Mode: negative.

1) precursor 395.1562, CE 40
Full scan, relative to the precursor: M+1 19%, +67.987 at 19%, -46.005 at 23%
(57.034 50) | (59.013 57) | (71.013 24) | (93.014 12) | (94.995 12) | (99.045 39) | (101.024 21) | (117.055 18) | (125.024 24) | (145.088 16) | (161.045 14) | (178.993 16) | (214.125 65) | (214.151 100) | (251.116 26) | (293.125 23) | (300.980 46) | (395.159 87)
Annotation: Not annotated. Observed at 321 s.

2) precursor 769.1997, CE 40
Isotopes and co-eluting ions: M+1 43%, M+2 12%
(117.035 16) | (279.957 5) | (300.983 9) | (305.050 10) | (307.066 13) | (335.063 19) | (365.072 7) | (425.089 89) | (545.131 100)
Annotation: The ion is C37H37O18-. Observed at 321 s.

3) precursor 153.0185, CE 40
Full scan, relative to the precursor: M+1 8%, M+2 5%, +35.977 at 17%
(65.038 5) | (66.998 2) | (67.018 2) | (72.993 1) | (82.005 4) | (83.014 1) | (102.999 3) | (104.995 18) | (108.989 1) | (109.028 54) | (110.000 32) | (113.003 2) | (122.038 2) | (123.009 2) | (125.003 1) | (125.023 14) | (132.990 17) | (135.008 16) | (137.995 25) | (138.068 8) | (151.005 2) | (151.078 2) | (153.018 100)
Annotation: C7H5O4-; most likely C7H6O4 as [M-H]-. No structure assigned. Confidence 0.88. Observed at 321 s.
Ranked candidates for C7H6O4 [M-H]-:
  neopatulin, O=C1C=C2COC(O)C=C2O1: 0.09
  2-methoxy-7,8-dioxabicyclo[4.2.0]octa-1(6),2,4-trien-3-ol, COc1c(O)ccc2ooc12: 0.06
  3,4,5-trihydroxycyclohepta-2,4,6-trien-1-one, O=c1ccc(O)c(O)c(O)c1: 0.04
  something else: 0.81
Peak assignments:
  m/z 153.018 precursor
  m/z 125.023 C6H5O3-
  m/z 109.028 C6H5O2-
  m/z 65.038 C5H5-

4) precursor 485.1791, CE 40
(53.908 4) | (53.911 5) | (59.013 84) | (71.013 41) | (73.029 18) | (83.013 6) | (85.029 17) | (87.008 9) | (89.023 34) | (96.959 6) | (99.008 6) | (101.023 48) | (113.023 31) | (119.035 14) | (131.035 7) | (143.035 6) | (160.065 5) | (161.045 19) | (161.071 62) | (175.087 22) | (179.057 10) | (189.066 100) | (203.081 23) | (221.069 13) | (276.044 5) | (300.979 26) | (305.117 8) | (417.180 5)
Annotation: Precursor loses C12H20O10 to 161.071. The spectrum may be mixed. Observed at 322 s.

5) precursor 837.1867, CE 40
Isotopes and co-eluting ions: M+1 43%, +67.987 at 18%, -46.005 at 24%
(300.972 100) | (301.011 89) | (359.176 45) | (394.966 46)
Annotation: Best ion formula, uncertain: C38H38NaO20-. This ion alone may not settle the call. Confidence 0.79. Observed at 322 s.

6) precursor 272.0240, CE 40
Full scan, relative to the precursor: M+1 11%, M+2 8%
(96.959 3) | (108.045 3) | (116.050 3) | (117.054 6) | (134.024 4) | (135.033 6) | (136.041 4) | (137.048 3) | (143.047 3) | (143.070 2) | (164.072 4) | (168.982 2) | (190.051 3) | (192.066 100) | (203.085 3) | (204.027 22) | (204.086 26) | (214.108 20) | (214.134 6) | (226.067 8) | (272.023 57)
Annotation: Precursor loses SO3 to 192.066. Ranked ion formulas (unconfirmed): C10H10NO6S- 0.44. Observed at 322 s.

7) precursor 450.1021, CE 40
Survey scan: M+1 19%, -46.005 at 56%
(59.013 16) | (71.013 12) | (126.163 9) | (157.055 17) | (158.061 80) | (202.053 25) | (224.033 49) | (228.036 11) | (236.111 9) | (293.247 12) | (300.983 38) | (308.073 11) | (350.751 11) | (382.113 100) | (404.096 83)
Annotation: Best ion formula, uncertain: C18H21NNaO11-. This ion alone may not settle the call. Confidence 0.79. Observed at 322 s.
Peak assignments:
  m/z 382.113 C17H20NO9-
  m/z 308.073 C12H15NNaO7-
  m/z 158.061 C10H8NO-
  m/z 71.013 C3H3O2-
  m/z 59.013 C2H3O2-

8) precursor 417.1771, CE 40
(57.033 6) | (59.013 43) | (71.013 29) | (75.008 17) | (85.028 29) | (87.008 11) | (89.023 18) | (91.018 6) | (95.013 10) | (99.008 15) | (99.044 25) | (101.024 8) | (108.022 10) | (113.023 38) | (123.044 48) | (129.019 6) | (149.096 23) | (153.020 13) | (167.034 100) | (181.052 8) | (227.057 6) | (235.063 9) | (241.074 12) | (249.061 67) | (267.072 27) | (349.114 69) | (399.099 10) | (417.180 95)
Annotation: Best ion formula, uncertain: C19H29O10-. This ion alone may not settle the call. Confidence 0.84. The spectrum may be mixed. Observed at 322 s.
Peak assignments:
  m/z 167.034 C8H7O4-
  m/z 149.096 C10H13O-
  m/z 129.019 C5H5O4-
  m/z 123.044 C7H7O2-
  m/z 113.023 C5H5O3-
  m/z 101.024 C4H5O3-
  m/z 99.044 C5H7O2-
  m/z 99.008 C4H3O3-
  m/z 95.013 C5H3O2-
  m/z 89.023 C3H5O3-
  m/z 87.008 C3H3O3-
  m/z 85.028 C4H5O2-
  m/z 75.008 C2H3O3-
  m/z 71.013 C3H3O2-
  m/z 59.013 C2H3O2-
  m/z 57.033 C3H5O-

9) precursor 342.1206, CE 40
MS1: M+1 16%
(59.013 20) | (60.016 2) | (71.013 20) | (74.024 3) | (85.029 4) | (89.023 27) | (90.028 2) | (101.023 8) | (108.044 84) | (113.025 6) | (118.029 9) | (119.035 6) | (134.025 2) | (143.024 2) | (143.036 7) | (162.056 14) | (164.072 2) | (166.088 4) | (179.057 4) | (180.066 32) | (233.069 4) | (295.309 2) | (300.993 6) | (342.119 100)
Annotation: Precursor loses C6H10O5 to 180.066, C6H12O6 to 162.056. Observed at 322 s.

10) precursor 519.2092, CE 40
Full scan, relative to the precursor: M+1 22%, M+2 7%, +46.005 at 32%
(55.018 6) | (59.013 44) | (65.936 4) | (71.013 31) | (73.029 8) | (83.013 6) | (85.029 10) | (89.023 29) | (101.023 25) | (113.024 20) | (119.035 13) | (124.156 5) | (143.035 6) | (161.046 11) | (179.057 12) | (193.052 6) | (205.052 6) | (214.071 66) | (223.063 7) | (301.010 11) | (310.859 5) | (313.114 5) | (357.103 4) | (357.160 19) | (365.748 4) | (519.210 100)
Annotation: Not annotated. Observed at 322 s.

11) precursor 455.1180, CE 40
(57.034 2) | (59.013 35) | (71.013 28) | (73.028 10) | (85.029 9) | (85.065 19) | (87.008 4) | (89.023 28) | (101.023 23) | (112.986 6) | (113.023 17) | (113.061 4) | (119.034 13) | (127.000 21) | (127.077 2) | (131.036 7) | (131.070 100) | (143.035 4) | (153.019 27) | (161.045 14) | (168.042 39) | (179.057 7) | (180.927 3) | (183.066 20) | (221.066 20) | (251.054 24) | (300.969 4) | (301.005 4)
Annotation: Best ion formula, uncertain: C18H24NaO12-. This ion alone may not settle the call. Confidence 0.55. The spectrum may be mixed. Observed at 322 s.
Peak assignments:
  m/z 251.054 C12H11O6-
  m/z 221.066 C8H13O7-
  m/z 168.042 C8H8O4-•
  m/z 161.045 C6H9O5-
  m/z 153.019 C7H5O4-
  m/z 131.070 C6H11O3-
  m/z 127.000 C3H4NaO4-
  m/z 119.034 C4H7O4-
  m/z 113.023 C5H5O3-
  m/z 101.023 C4H5O3-
  m/z 89.023 C3H5O3-
  m/z 85.065 C5H9O-
  m/z 85.029 C4H5O2-
  m/z 73.028 C3H5O2-
  m/z 71.013 C3H3O2-
  m/z 59.013 C2H3O2-

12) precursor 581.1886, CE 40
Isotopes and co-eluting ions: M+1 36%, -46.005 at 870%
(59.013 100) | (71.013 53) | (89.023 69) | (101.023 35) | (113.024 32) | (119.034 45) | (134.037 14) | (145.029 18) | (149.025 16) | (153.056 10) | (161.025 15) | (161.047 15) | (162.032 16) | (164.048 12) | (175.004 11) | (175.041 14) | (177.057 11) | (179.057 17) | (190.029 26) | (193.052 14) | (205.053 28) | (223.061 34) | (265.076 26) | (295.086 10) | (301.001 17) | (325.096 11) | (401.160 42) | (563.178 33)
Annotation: The ion is C27H33O14-. This scan alone may not settle the call. Observed at 322 s.

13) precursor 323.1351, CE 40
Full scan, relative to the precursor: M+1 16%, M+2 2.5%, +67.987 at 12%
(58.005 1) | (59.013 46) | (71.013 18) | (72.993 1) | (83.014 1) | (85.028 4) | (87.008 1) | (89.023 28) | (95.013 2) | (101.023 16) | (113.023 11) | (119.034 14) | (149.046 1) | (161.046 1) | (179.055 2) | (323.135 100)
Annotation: Ranked ion formulas (unconfirmed): C13H23O9- 0.90. If C13H23O9-: fragment formulas: 179.055 C6H11O6-, 119.034 C4H7O4-, 113.023 C5H5O3-, 101.023 C4H5O3-, 95.013 C5H3O2-, 89.023 C3H5O3-, 85.028 C4H5O2-, 71.013 C3H3O2-, 59.013 C2H3O2-. Observed at 323 s.

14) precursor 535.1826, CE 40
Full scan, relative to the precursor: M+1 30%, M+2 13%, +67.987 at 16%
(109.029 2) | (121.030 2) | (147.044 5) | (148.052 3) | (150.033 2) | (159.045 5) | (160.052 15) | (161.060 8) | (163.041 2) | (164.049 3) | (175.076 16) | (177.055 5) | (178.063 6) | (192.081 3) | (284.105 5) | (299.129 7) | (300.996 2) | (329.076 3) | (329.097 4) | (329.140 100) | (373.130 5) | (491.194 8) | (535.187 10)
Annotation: Best ion formula, uncertain: C26H31O12-. This ion alone may not settle the call. Observed at 323 s.

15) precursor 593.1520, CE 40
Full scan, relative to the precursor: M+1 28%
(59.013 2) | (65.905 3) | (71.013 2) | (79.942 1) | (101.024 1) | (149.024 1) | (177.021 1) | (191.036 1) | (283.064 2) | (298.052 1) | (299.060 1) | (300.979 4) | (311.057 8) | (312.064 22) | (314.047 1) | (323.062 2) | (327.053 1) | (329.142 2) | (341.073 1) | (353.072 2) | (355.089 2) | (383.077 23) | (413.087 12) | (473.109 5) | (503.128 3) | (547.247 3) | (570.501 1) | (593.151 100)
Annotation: Precursor loses C6H12O6 to 413.087. Observed at 323 s.

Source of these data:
Organism or sample type: Triticum aestivum
MS platform: Thermo Q Exactive HF-X Orbitrap
Extract: 80% methanol
Method: negative polarity, C18
Material: grain
Strain: Zhengmai 7698
Sample: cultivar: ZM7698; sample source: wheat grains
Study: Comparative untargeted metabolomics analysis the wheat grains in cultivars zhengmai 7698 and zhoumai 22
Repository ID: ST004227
